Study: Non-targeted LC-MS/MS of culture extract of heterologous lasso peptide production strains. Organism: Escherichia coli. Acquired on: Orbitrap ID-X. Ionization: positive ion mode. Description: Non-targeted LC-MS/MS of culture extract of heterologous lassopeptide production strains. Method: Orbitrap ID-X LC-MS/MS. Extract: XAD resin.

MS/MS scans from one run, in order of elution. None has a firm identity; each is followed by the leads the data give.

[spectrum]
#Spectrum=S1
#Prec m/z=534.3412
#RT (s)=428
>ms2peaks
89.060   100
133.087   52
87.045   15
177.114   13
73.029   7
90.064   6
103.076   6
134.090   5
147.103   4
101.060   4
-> By mass alone: 103.076 C5H11O2+, 89.060 C4H9O2+, 87.045 C4H7O2+, 73.029 C3H5O2+. Possible markers: 89.060 (polyethylene glycol unit).

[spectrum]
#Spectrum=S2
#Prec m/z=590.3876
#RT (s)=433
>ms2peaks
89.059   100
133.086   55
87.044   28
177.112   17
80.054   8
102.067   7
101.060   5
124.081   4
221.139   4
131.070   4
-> By mass alone: 89.059 C4H9O2+, 87.044 C4H7O2+. Possible markers: 89.059 (polyethylene glycol unit).

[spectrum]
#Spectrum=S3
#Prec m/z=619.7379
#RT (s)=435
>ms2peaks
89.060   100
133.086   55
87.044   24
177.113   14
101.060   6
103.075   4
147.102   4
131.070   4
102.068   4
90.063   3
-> By mass alone: 101.060 C5H9O2+, 89.060 C4H9O2+, 87.044 C4H7O2+. Possible markers: 89.060 (polyethylene glycol unit).

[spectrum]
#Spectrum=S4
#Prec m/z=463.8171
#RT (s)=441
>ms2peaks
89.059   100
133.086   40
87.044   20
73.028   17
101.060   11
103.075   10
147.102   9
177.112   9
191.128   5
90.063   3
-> By mass alone: 147.102 C7H15O3+, 89.059 C4H9O2+, 87.044 C4H7O2+, 73.028 C3H5O2+. Possible markers: 89.059 (polyethylene glycol unit).

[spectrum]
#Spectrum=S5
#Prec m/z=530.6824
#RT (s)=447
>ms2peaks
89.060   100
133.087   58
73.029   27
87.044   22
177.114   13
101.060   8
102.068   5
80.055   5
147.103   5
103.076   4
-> By mass alone: 101.060 C5H9O2+, 89.060 C4H9O2+, 87.044 C4H7O2+, 73.029 C3H5O2+. Possible markers: 89.060 (polyethylene glycol unit).

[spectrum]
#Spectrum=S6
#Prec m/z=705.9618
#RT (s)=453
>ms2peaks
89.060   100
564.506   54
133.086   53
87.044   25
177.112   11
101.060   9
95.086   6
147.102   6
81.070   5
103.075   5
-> By mass alone: 147.102 C7H15O3+, 103.075 C5H11O2+, 101.060 C5H9O2+, 95.086 C7H11+, 89.060 C4H9O2+, 87.044 C4H7O2+, 81.070 C6H9+. Possible markers: 89.060 (polyethylene glycol unit).

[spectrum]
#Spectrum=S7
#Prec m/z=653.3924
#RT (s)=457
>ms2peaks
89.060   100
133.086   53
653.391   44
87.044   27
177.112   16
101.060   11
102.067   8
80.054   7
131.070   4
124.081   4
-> By mass alone: 89.060 C4H9O2+, 87.044 C4H7O2+. Possible markers: 89.060 (polyethylene glycol unit). Ranked ion formulas (unconfirmed): C35H57O11+ (89% of fragment height).

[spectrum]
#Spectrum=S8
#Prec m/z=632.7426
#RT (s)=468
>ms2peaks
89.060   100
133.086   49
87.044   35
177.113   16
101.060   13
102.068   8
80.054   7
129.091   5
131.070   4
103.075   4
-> By mass alone: 101.060 C5H9O2+, 89.060 C4H9O2+, 87.044 C4H7O2+. Possible markers: 89.060 (polyethylene glycol unit).

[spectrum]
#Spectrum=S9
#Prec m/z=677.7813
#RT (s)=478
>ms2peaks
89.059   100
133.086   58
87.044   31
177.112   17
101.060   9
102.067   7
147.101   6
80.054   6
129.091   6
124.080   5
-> By mass alone: 147.101 C7H15O3+, 89.059 C4H9O2+, 87.044 C4H7O2+. Possible markers: 89.059 (polyethylene glycol unit).

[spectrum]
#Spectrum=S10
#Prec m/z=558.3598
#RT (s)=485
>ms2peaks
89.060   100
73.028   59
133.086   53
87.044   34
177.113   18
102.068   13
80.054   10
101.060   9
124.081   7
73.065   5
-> By mass alone: 101.060 C5H9O2+, 89.060 C4H9O2+, 87.044 C4H7O2+, 73.065 C4H9O+, 73.028 C3H5O2+. Possible markers: 89.060 (polyethylene glycol unit).

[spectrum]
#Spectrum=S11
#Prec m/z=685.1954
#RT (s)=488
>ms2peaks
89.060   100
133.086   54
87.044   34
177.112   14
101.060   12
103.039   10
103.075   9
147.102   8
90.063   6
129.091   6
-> By mass alone: 147.102 C7H15O3+, 129.091 C7H13O2+, 103.039 C4H7O3+, 89.060 C4H9O2+, 87.044 C4H7O2+. Possible markers: 89.060 (polyethylene glycol unit). Ranked ion formulas (unconfirmed): C28H38NaO18+ (83% of fragment height); C30H37O18+ (83% of fragment height); C25H37N2O20+ (86% of fragment height).

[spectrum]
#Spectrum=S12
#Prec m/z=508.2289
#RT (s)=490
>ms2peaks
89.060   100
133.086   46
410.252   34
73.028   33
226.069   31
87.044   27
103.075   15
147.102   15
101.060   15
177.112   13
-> Neutral losses: H3PO4 to 410.252. By mass alone: 147.102 C7H15O3+, 103.075 C5H11O2+, 101.060 C5H9O2+, 89.060 C4H9O2+, 87.044 C4H7O2+, 73.028 C3H5O2+. Possible markers: 89.060 (polyethylene glycol unit). Ranked ion formulas (unconfirmed): C20H40NNaO10P+ (92% of fragment height).

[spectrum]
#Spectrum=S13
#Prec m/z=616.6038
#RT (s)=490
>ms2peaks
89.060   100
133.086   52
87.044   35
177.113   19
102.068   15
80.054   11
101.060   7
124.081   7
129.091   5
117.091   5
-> By mass alone: 129.091 C7H13O2+, 101.060 C5H9O2+, 89.060 C4H9O2+, 87.044 C4H7O2+. Possible markers: 89.060 (polyethylene glycol unit).

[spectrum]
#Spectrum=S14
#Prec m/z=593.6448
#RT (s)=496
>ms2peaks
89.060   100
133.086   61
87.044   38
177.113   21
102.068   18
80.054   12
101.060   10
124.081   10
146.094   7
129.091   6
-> By mass alone: 129.091 C7H13O2+, 101.060 C5H9O2+, 89.060 C4H9O2+, 87.044 C4H7O2+. Possible markers: 89.060 (polyethylene glycol unit).

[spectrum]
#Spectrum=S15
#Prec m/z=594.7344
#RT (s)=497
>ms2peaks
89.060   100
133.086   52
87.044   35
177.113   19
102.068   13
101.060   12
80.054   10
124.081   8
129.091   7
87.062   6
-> By mass alone: 129.091 C7H13O2+, 101.060 C5H9O2+, 89.060 C4H9O2+, 87.044 C4H7O2+. Possible markers: 89.060 (polyethylene glycol unit).

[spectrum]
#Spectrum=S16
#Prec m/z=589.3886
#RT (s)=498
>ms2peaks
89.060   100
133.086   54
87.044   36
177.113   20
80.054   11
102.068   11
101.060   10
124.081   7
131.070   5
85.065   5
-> By mass alone: 131.070 C6H11O3+, 101.060 C5H9O2+, 89.060 C4H9O2+, 87.044 C4H7O2+. Possible markers: 89.060 (polyethylene glycol unit).

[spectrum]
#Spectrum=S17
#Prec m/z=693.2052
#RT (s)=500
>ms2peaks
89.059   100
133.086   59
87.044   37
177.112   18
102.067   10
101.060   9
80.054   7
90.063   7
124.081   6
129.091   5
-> Ranked ion formulas (unconfirmed): C32H37O17+ (85% of fragment height). The first would be C32H36O17 as [M+H]+. Under C32H37O17+: peaks explained: 177.112 C8H17O4+, 129.091 C7H13O2+, 101.060 C5H9O2+, 89.059 C4H9O2+, 87.044 C4H7O2+.

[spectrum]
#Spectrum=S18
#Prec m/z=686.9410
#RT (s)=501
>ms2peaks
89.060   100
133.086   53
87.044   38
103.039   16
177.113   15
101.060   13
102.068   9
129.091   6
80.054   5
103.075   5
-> By mass alone: 129.091 C7H13O2+, 103.039 C4H7O3+, 101.060 C5H9O2+, 89.060 C4H9O2+, 87.044 C4H7O2+. Possible markers: 89.060 (polyethylene glycol unit).

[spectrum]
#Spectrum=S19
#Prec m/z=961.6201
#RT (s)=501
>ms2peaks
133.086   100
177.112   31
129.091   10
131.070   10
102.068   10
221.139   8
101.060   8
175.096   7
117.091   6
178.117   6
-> By mass alone: 129.091 C7H13O2+, 117.091 C6H13O2+, 101.060 C5H9O2+.

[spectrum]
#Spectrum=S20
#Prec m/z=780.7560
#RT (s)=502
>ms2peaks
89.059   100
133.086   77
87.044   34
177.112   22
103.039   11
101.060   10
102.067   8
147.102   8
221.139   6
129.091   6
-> By mass alone: 147.102 C7H15O3+, 103.039 C4H7O3+, 89.059 C4H9O2+, 87.044 C4H7O2+. Possible markers: 89.059 (polyethylene glycol unit).

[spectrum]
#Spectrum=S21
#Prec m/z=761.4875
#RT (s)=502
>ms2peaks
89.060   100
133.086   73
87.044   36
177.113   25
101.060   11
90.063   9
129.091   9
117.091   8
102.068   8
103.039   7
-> Ion formula probably C36H73O16+.
Annotated peaks: 87.044 C4H7O2+; 89.060 C4H9O2+; 101.060 C5H9O2+; 103.039 C4H7O3+; 117.091 C6H13O2+; 129.091 C7H13O2+; 177.113 C8H17O4+

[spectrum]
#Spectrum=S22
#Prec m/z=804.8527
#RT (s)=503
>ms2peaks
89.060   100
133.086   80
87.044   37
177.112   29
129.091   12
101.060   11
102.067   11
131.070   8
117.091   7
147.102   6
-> By mass alone: 147.102 C7H15O3+, 131.070 C6H11O3+, 129.091 C7H13O2+, 117.091 C6H13O2+, 101.060 C5H9O2+, 89.060 C4H9O2+, 87.044 C4H7O2+. Possible markers: 89.060 (polyethylene glycol unit).

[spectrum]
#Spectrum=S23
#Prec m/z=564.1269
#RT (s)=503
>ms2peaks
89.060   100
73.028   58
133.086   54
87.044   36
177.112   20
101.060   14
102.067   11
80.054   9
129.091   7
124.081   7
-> By mass alone: 129.091 C7H13O2+, 101.060 C5H9O2+, 89.060 C4H9O2+, 87.044 C4H7O2+, 73.028 C3H5O2+. Possible markers: 89.060 (polyethylene glycol unit).

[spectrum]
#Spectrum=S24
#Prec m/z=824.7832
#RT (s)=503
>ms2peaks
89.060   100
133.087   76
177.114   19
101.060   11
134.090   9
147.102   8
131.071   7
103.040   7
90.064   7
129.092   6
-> By mass alone: 103.040 C4H7O3+, 101.060 C5H9O2+, 89.060 C4H9O2+. Possible markers: 89.060 (polyethylene glycol unit).

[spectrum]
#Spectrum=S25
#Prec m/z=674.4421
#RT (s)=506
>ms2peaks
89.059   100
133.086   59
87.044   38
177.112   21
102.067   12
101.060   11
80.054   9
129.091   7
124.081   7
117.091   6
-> By mass alone: 129.091 C7H13O2+, 89.059 C4H9O2+, 87.044 C4H7O2+. Possible markers: 89.059 (polyethylene glycol unit).

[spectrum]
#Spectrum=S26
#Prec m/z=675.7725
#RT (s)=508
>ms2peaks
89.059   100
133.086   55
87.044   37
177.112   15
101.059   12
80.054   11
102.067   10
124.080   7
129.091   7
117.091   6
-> By mass alone: 89.059 C4H9O2+, 87.044 C4H7O2+. Possible markers: 89.059 (polyethylene glycol unit).

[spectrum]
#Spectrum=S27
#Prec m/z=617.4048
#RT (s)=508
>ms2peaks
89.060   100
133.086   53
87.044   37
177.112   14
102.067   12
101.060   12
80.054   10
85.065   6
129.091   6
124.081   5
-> By mass alone: 129.091 C7H13O2+, 101.060 C5H9O2+, 89.060 C4H9O2+, 87.044 C4H7O2+, 85.065 C5H9O+. Possible markers: 89.060 (polyethylene glycol unit). Ranked ion formulas (unconfirmed): C36H57O8+ (79% of fragment height).

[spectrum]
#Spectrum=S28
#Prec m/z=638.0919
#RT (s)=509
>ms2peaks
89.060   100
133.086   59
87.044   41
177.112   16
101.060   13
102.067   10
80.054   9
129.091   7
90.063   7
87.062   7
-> By mass alone: 129.091 C7H13O2+, 101.060 C5H9O2+, 89.060 C4H9O2+, 87.044 C4H7O2+. Possible markers: 89.060 (polyethylene glycol unit).

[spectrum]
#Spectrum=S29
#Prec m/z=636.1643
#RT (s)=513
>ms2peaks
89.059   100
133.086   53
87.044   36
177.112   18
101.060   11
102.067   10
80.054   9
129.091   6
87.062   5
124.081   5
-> By mass alone: 89.059 C4H9O2+, 87.044 C4H7O2+. Possible markers: 89.059 (polyethylene glycol unit). Ranked ion formulas (unconfirmed): C21H34NO21+ (79% of fragment height).

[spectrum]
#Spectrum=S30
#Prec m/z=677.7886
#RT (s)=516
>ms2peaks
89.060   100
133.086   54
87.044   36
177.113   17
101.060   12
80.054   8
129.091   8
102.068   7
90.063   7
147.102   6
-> By mass alone: 147.102 C7H15O3+, 129.091 C7H13O2+, 101.060 C5H9O2+, 89.060 C4H9O2+, 87.044 C4H7O2+. Possible markers: 89.060 (polyethylene glycol unit).

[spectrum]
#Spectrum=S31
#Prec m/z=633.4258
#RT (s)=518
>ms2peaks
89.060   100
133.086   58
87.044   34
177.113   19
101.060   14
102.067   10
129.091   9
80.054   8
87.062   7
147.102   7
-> By mass alone: 147.102 C7H15O3+, 129.091 C7H13O2+, 101.060 C5H9O2+, 89.060 C4H9O2+, 87.044 C4H7O2+. Possible markers: 89.060 (polyethylene glycol unit).

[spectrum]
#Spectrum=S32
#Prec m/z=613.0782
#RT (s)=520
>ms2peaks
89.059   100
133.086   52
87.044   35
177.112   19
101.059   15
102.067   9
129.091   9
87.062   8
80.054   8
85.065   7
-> By mass alone: 89.059 C4H9O2+, 87.044 C4H7O2+. Possible markers: 89.059 (polyethylene glycol unit). Ranked ion formulas (unconfirmed): C26H26ClO13S+ (79% of fragment height).

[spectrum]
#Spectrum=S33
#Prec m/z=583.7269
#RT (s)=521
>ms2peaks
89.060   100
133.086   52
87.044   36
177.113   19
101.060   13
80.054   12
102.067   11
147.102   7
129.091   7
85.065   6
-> By mass alone: 147.102 C7H15O3+, 129.091 C7H13O2+, 101.060 C5H9O2+, 89.060 C4H9O2+, 87.044 C4H7O2+, 85.065 C5H9O+. Possible markers: 89.060 (polyethylene glycol unit).

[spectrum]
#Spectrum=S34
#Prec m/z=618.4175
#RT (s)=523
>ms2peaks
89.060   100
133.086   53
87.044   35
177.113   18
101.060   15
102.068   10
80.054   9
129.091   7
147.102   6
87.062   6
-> By mass alone: 147.102 C7H15O3+, 129.091 C7H13O2+, 101.060 C5H9O2+, 89.060 C4H9O2+, 87.044 C4H7O2+. Possible markers: 89.060 (polyethylene glycol unit).
